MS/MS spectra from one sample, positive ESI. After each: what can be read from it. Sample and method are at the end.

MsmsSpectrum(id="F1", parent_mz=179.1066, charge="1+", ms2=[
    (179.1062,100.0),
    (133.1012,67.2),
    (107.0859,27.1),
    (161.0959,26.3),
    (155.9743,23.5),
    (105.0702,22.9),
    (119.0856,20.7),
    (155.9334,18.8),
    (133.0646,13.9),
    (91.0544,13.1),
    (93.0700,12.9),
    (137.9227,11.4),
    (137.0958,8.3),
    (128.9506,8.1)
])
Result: Likely formula C11H14O2 ([M+H]+, ion C11H15O2+). (p = 0.75). It comes off at 250 s.
Peak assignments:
91.0544: C7H7+
93.0700: C7H9+
105.0702: C8H9+
107.0859: C8H11+
119.0856: C9H11+
133.0646: C9H9O+
133.1012: C10H13+
137.0958: C9H13O+
161.0959: C11H13O+
179.1062: precursor

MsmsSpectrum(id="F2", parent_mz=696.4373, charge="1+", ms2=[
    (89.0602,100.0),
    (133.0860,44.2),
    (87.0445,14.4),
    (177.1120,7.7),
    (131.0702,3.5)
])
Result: Likely HO-PEG15-OH, OCCOCCOCCOCCOCCOCCOCCOCCOCCOCCOCCOCCOCCOCCOCCO (C30H62O16, [M+NH4]+). (p = 0.89). It comes off at 252 s.
Peak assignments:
87.0445: C4H7O2+
89.0602: C4H9O2+ (*CCOCCO)
133.0860: C6H13O3+ (*CCOCCOCCO)
177.1120: C8H17O4+ (*CCOCCOCCOCCO)
Chance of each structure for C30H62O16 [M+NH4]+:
HO-PEG15-OH, OCCOCCOCCOCCOCCOCCOCCOCCOCCOCCOCCOCCOCCOCCOCCO, p=0.89
not listed, p=0.11

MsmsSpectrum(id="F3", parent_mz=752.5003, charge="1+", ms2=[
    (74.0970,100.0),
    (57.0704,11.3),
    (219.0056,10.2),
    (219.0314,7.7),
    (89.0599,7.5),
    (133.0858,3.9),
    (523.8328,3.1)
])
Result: Small ions: 89.0599 C4H9O2+, 74.0970 C4H12N+, 57.0704 C4H9+. Candidate ion formulas, none certain: C45H71NO6P+ (score 0.18, explains 93%). It comes off at 252 s.

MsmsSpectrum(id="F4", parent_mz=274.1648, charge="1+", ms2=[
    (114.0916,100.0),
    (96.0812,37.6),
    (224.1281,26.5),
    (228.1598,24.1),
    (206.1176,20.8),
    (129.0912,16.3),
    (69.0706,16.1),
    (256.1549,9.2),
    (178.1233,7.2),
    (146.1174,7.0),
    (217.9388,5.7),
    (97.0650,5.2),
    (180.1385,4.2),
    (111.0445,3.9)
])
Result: Tentatively 6-[(6-methoxy-6-oxohexyl)amino]-6-oxohexanoic acid, COC(=O)CCCCCNC(=O)CCCCC(=O)O (C13H23NO5, [M+H]+). (p = 0.66). It comes off at 253 s.
Peak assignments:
69.0706: C5H9+
96.0812: C6H10N+
97.0650: C6H9O+
114.0916: C6H12NO+
129.0912: C7H13O2+
146.1174: C7H16NO2+
178.1233: C11H16NO+
180.1385: C11H18NO+
206.1176: C12H16NO2+
224.1281: C12H18NO3+
228.1598: C12H22NO3+
256.1549: C13H22NO4+
Chance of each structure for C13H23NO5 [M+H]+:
6-[(6-methoxy-6-oxohexyl)amino]-6-oxohexanoic acid, COC(=O)CCCCCNC(=O)CCCCC(=O)O, p=0.66
not listed, p=0.34

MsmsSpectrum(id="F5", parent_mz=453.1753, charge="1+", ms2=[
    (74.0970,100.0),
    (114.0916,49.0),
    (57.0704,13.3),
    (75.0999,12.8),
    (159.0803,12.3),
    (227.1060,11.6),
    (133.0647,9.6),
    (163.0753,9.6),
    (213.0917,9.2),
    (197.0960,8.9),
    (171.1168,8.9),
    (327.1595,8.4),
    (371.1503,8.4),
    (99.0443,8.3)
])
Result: Best ion formula, uncertain: C22H29O10+. A better scan would help confirm this. Much of the strong signal is not assigned to this ion. It comes off at 254 s.

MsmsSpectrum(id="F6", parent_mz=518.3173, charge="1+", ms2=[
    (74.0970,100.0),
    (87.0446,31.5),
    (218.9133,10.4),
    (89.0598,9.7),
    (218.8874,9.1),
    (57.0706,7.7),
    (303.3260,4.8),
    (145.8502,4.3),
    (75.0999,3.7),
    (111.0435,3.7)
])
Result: Composition C22H48NO12+; not identified further. Class: Carboxylic acids and derivatives. A better scan would help confirm this. (p = 0.94). It comes off at 255 s.
Peak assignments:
57.0706: C4H9+
87.0446: C4H7O2+
89.0598: C4H9O2+

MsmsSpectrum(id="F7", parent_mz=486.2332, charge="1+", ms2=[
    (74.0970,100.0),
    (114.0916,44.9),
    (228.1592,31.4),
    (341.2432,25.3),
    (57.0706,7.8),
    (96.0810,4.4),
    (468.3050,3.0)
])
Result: Small ions: 114.0916 C6H12NO+, 74.0970 C4H12N+. It comes off at 257 s.

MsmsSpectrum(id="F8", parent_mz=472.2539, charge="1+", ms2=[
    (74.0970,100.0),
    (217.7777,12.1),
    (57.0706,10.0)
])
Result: Small ions: 74.0970 C4H12N+. Candidate ion formulas, none certain: C23H38NO9+ (score 0.28, explains 40%). It comes off at 257 s.

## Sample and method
Source given for the study: environmental samples
Instrument: Q Exactive
Study design: Marine dissolved organic matter was solid-phase extracted (PPL) from seawater samples collected during the EXPORTS field campaign, including CTD casts and shipboard incubation experiments.
Method: LC-MS/MS positive mode, Q Exactive
Material: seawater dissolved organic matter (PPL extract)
Setting: shipboard incubation experiment
Project: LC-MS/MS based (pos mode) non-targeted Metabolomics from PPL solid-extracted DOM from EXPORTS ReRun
Keywords: dom, EXPORTS, Marine Metabolomics
